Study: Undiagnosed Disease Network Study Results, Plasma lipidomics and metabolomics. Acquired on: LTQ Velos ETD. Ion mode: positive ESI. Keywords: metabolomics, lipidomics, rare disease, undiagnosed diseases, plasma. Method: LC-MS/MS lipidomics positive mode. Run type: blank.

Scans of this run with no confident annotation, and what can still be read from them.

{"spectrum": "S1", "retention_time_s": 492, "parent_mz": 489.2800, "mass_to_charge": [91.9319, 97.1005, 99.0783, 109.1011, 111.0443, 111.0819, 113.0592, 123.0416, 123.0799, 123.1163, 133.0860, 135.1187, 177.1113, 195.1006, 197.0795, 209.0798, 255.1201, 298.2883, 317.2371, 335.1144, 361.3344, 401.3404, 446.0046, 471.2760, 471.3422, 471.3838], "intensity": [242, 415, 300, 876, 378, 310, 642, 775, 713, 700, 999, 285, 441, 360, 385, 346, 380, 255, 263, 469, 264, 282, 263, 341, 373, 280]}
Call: Low-mass fragments fit 133.0860 C6H13O3+, 123.1163 C9H15+, 123.0799 C8H11O+, 113.0592 C6H9O2+, 111.0443 C6H7O2+, 109.1011 C8H13+. Commonly read as 133.0860 (polyethylene glycol unit), though other structures fit. Formula: undetermined. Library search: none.

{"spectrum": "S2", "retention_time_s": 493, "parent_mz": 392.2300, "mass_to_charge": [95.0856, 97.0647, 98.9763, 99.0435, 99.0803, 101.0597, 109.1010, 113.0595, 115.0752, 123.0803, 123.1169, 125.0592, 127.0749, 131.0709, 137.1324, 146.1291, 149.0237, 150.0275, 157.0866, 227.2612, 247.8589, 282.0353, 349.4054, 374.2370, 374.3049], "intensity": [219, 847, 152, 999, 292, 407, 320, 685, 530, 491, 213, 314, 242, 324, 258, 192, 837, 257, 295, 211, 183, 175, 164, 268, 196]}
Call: Low-mass fragments fit 137.1324 C10H17+, 127.0749 C7H11O2+, 125.0592 C7H9O2+, 123.1169 C9H15+, 123.0803 C8H11O+, 115.0752 C6H11O2+, 113.0595 C6H9O2+, 109.1010 C8H13+, 101.0597 C5H9O2+, 99.0803 C6H11O+, 99.0435 C5H7O2+, 97.0647 C6H9O+, 95.0856 C7H11+. Formula: undetermined. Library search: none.

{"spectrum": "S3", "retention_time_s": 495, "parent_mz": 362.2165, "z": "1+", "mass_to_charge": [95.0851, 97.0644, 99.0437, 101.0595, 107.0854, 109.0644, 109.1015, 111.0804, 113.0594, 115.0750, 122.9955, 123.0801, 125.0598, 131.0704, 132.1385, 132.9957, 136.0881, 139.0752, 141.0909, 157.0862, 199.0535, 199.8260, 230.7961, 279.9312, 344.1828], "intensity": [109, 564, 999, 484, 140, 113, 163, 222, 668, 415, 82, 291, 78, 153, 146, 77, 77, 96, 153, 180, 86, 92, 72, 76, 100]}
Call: Likely formula C17H28O7 ([M+NH4]+, ion C17H32NO7+).
Peak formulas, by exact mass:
m/z 344.1828 C17H28O7+•
m/z 157.0862 C8H13O3+
m/z 141.0909 C8H13O2+
m/z 139.0752 C8H11O2+
m/z 131.0704 C6H11O3+
m/z 125.0598 C7H9O2+
m/z 123.0801 C8H11O+
m/z 115.0750 C6H11O2+
m/z 113.0594 C6H9O2+
m/z 111.0804 C7H11O+
m/z 109.1015 C8H13+
m/z 109.0644 C7H9O+
m/z 107.0854 C8H11+
m/z 101.0595 C5H9O2+
m/z 99.0437 C5H7O2+
m/z 97.0644 C6H9O+
m/z 95.0851 C7H11+

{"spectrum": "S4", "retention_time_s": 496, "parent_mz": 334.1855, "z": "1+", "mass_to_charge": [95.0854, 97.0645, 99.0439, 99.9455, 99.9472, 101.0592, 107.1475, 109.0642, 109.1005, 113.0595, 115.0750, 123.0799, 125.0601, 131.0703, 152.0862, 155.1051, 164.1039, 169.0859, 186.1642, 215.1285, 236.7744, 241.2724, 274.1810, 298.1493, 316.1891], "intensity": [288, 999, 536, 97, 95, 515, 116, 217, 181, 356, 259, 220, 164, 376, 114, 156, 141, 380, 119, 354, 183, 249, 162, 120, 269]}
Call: Ion formula probably C15H28NO7+. The call may need more than this one scan.
Peak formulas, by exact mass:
m/z 169.0859 C9H13O3+ (loss of C6H15NO4)
m/z 131.0703 C6H11O3+
m/z 125.0601 C7H9O2+
m/z 123.0799 C8H11O+
m/z 115.0750 C6H11O2+
m/z 113.0595 C6H9O2+
m/z 109.1005 C8H13+
m/z 109.0642 C7H9O+
m/z 101.0592 C5H9O2+
m/z 99.0439 C5H7O2+
m/z 97.0645 C6H9O+
m/z 95.0854 C7H11+

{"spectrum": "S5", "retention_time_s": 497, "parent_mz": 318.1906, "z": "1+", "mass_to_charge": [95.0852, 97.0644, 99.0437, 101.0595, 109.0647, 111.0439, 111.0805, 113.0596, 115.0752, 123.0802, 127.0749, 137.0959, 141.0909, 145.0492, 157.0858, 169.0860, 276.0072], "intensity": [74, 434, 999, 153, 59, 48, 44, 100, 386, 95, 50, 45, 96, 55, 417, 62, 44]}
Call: Likely formula C15H24O6 ([M+NH4]+, ion C15H28NO6+).
Possible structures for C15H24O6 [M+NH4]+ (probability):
CC=COC1C(C2COC(C)(C)O2)OC2OC(C)(C)OC21 (11%)
something else (89%)
Peak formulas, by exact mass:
m/z 169.0860 C9H13O3+ (loss of C6H15NO3)
m/z 157.0858 C8H13O3+ (loss of C7H15NO3)
m/z 145.0492 C6H9O4+ (loss of C9H19NO2)
m/z 141.0909 C8H13O2+ (loss of C7H15NO4)
m/z 137.0959 C9H13O+ (loss of C6H15NO5)
m/z 127.0749 C7H11O2+ (loss of C8H17NO4)
m/z 123.0802 C8H11O+ (loss of C7H17NO5)
m/z 115.0752 C6H11O2+
m/z 113.0596 C6H9O2+
m/z 111.0805 C7H11O+
m/z 111.0439 C6H7O2+
m/z 109.0647 C7H9O+
m/z 101.0595 C5H9O2+
m/z 99.0437 C5H7O2+
m/z 97.0644 C6H9O+
m/z 95.0852 C7H11+

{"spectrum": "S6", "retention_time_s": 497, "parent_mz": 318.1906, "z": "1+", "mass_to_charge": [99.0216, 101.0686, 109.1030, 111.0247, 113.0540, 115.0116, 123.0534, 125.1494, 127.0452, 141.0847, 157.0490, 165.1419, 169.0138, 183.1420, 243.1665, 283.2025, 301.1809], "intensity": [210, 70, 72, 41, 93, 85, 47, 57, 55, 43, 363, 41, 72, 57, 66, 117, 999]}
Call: The ion is C15H28NO6+. This scan alone may not settle the call. Much of the strong signal is not assigned to this ion.

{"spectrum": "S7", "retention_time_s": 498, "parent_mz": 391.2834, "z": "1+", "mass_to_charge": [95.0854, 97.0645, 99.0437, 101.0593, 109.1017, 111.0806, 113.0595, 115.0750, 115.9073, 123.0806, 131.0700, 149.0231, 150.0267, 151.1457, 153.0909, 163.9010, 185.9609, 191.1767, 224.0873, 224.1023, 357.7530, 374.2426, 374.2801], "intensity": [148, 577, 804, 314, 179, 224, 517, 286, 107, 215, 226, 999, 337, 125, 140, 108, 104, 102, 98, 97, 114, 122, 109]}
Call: Likely formula C24H38O4 ([M+H]+, ion C24H39O4+).
Peak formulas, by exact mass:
m/z 374.2801 C24H38O3+•
m/z 153.0909 C9H13O2+
m/z 149.0231 C8H5O3+
m/z 131.0700 C6H11O3+
m/z 123.0806 C8H11O+
m/z 115.0750 C6H11O2+
m/z 113.0595 C6H9O2+
m/z 111.0806 C7H11O+
m/z 109.1017 C8H13+
m/z 101.0593 C5H9O2+
m/z 99.0437 C5H7O2+
m/z 97.0645 C6H9O+
m/z 95.0854 C7H11+

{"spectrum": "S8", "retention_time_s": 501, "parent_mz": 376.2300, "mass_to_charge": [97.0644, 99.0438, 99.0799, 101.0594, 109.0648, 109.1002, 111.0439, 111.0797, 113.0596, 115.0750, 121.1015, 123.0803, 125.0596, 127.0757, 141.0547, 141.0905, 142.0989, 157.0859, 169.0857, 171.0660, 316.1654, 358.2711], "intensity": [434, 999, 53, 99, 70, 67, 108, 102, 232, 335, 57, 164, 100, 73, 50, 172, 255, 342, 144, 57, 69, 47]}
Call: Formula candidates: C16H35NNaO7+ 0.70. If right, neutral C16H35NO7, [M+Na]+. If C16H35NNaO7+: assigned ions: 169.0857 C9H13O3+, 157.0859 C8H13O3+, 141.0905 C8H13O2+, 141.0547 C7H9O3+, 127.0757 C7H11O2+, 125.0596 C7H9O2+, 123.0803 C8H11O+, 121.1015 C9H13+, 115.0750 C6H11O2+, 113.0596 C6H9O2+, 111.0797 C7H11O+, 111.0439 C6H7O2+, 109.1002 C8H13+, 109.0648 C7H9O+, 101.0594 C5H9O2+, 99.0799 C6H11O+, 99.0438 C5H7O2+, 97.0644 C6H9O+. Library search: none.
